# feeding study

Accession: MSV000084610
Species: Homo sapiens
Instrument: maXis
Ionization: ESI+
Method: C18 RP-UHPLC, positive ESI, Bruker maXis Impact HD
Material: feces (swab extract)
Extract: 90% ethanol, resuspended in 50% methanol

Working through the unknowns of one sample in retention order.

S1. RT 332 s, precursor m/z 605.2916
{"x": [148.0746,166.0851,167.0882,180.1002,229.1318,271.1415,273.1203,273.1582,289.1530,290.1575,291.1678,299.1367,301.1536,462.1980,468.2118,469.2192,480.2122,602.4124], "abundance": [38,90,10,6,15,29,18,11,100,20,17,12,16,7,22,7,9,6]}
Likely formula C33H40N4O7 ([M+H]+, ion C33H41N4O7+). Class: Tetrapyrroles and derivatives.
Fragment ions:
  273.1203: C10H17N4O5+
  462.1980: C26H28N3O5+
  468.2118: C25H30N3O6+

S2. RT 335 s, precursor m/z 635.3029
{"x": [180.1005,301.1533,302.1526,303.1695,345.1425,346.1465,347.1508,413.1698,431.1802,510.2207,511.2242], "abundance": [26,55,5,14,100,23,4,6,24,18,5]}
Likely formula C34H42N4O8 ([M+H]+, ion C34H43N4O8+). Class: Tetrapyrroles and derivatives.
Fragment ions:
  431.1802: C22H27N2O7+
  510.2207: C27H32N3O7+

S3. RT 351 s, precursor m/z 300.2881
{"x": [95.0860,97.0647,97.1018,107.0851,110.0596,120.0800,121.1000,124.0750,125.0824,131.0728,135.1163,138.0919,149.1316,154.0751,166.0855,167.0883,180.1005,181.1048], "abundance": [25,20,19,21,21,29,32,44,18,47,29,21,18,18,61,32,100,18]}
Ion formula C18H38NO2+; adduct and structure open. This scan alone may not settle the call.
